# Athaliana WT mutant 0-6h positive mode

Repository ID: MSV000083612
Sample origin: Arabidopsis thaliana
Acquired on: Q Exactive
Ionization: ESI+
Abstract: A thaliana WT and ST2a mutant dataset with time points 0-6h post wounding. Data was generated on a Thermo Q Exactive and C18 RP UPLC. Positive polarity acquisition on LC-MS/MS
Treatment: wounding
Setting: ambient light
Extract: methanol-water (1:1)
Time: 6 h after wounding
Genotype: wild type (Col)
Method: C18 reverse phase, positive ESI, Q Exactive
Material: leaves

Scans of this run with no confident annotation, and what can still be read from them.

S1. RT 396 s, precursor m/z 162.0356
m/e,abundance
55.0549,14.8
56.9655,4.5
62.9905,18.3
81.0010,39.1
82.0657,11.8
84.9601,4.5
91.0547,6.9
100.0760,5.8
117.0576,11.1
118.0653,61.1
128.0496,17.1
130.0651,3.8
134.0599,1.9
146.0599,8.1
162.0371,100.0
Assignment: Ion C9H8NS+, likely [M+H]+ of C9H7NS; structure open.
Peak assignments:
  162.0371 = C9H8NS+ (precursor)
  130.0651 = C9H8N+ loss of S
  128.0496 = C9H6N+ loss of H2S
  118.0653 = C8H8N+ loss of CS
  117.0576 = C8H7N+•
  91.0547 = C7H7+ loss of C2HNS

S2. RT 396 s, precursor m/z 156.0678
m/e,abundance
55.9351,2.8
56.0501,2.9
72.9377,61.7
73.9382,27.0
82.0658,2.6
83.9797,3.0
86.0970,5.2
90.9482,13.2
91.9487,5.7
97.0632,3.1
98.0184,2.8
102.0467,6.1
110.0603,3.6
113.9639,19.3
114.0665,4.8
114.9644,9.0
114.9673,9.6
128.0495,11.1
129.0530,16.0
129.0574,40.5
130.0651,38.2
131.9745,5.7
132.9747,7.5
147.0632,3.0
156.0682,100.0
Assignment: Precursor loses HCN to 129.0574. Small ions: 128.0495 C9H6N+. No confident formula. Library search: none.

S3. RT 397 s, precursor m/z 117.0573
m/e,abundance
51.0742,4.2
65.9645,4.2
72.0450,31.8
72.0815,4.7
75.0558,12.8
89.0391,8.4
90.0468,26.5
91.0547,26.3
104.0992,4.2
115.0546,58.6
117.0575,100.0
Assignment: Precursor loses HCN to 90.0468. Small ions: 89.0391 C7H5+. No confident formula. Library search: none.

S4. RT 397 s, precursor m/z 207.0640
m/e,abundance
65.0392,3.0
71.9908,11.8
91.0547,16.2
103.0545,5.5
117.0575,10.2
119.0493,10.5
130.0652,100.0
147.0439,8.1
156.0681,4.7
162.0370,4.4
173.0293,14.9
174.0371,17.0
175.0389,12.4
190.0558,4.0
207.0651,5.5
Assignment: Best ion formula, uncertain: C11H11O4+. A better scan would help confirm this. Much of the strong signal is not assigned to this ion.

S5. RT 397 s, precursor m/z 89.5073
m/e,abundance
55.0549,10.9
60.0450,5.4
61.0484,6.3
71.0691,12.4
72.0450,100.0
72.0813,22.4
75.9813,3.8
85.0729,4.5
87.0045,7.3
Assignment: No confident formula. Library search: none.

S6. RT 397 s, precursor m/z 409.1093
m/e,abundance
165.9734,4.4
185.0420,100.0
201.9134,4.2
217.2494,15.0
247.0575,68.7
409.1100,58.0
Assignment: Ion C17H22NaO10+, likely [M+Na]+ of C17H22O10; structure open.
Peak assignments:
  409.1100 = C17H22NaO10+ (precursor)
  247.0575 = C11H12NaO5+ loss of C6H10O5
  185.0420 = C6H10NaO5+

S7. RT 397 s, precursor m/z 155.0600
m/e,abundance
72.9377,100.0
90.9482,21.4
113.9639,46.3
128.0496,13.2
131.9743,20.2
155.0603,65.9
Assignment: Best ion formula, uncertain: C10H7N2+. May be an in-source fragment. Much of the strong signal is not assigned to this ion.

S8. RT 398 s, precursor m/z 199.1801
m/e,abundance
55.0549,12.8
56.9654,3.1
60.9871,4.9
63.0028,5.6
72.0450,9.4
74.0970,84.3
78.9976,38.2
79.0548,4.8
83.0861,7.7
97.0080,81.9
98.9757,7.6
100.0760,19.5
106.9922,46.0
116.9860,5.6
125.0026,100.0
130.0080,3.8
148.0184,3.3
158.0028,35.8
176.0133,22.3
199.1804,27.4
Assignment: Ion C11H23N2O+, likely [M+H]+ of C11H22N2O; structure open. Much of the strong signal is not assigned to this ion.

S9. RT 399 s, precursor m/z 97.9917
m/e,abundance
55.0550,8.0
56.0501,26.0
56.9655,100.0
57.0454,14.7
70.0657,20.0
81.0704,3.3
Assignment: No confident formula. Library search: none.

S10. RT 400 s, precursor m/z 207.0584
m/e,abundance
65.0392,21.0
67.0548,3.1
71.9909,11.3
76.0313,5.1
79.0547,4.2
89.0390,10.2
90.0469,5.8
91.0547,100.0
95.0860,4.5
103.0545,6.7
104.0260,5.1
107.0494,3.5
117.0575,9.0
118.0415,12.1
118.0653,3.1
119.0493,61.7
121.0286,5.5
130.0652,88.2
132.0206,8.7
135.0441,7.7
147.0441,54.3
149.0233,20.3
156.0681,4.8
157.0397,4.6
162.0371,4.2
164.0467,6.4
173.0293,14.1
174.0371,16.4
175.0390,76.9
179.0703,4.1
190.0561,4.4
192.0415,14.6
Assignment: Ion C10H11N2OS+, likely [M+H]+ of C10H10N2OS; structure open. A better scan would help confirm this.
Peak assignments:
  173.0293 = C10H7NS+•
  162.0371 = C9H8NS+ loss of CH3NO
  157.0397 = C9H5N2O+ loss of CH6S
  130.0652 = C9H8N+ loss of CH3NOS
  119.0493 = C8H7O+ loss of C2H4N2S
  118.0415 = C8H6O+•
  103.0545 = C8H7+ loss of C2H4N2OS
  91.0547 = C7H7+ loss of C3H4N2OS
  89.0390 = C7H5+ loss of C3H6N2OS
  79.0547 = C6H7+ loss of C4H4N2OS
  71.9909 = C2H2NS+ loss of C8H9NO
  65.0392 = C5H5+ loss of C5H6N2OS
Possible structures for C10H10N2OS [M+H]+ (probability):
  N-hydroxy-2-(1H-indol-3-yl)ethanethioamide, ON=C(S)Cc1c[nH]c2ccccc12, p=0.36
  none of these, p=0.64

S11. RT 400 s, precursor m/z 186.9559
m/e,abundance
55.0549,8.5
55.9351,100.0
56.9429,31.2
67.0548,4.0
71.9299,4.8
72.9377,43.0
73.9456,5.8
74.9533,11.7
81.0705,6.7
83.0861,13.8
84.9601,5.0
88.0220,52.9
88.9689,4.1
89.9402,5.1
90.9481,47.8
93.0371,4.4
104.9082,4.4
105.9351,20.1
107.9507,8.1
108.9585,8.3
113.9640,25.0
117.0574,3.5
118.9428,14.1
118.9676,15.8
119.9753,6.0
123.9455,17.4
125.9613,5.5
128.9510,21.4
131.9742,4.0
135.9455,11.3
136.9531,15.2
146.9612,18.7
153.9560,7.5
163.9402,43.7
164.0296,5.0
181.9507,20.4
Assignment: Reads as inorganic or metal-containing ion.

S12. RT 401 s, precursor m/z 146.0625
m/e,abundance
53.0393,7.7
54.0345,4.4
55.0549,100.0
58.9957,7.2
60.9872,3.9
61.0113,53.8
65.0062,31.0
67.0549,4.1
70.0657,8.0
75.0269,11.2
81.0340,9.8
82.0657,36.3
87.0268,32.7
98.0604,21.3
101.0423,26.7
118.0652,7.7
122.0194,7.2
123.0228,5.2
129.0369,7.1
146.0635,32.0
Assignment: Ion C6H12NOS+, likely [M+H]+ of C6H11NOS; structure open.
Peak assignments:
  146.0635 = C6H12NOS+ (precursor)
  129.0369 = C6H9OS+ loss of NH3
  101.0423 = C5H9S+ loss of CH3NO
  98.0604 = C5H8NO+ loss of CH4S
  87.0268 = C4H7S+ loss of C2H5NO
  82.0657 = C5H8N+ loss of CH4OS
  81.0340 = C5H5O+ loss of CH7NS
  75.0269 = C3H7S+ loss of C3H5NO
  70.0657 = C4H8N+ loss of C2H4OS
  67.0549 = C5H7+ loss of CH5NOS
  65.0062 = CH5OS+ loss of C5H7N
  61.0113 = C2H5S+ loss of C4H7NO
  58.9957 = C2H3S+ loss of C4H9NO
  55.0549 = C4H7+ loss of C2H5NOS
  54.0345 = C3H4N+ loss of C3H8OS
  53.0393 = C4H5+ loss of C2H7NOS

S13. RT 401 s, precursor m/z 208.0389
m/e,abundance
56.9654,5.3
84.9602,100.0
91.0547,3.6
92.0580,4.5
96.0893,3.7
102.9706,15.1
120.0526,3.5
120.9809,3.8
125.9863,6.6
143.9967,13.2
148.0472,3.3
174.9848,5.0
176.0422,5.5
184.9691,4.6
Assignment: Reads as inorganic or metal-containing ion.

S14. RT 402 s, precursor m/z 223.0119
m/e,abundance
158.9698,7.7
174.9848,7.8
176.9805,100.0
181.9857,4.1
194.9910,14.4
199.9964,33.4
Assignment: Reads as metal adduct ion.

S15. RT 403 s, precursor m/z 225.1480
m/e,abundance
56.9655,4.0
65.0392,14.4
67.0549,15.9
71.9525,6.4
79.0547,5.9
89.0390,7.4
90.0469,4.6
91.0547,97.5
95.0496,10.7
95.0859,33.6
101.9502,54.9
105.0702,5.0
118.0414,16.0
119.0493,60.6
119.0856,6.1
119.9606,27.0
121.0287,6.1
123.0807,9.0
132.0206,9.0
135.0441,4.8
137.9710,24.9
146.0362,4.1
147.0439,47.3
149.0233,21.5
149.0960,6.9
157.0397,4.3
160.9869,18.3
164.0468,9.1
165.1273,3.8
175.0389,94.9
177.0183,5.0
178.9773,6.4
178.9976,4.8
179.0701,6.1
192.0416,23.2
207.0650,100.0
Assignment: The ion is C13H21O3+. Another ion of the same compound would help confirm this. Much of the strong signal is not assigned to this ion.

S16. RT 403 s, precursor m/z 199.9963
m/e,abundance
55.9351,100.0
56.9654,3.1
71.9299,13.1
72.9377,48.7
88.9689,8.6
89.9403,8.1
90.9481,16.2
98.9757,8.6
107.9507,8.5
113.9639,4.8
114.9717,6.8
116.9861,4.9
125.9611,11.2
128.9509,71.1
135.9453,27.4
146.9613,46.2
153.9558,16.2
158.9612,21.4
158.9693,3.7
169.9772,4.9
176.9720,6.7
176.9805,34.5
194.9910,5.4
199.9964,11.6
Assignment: Reads as inorganic or metal-containing ion.
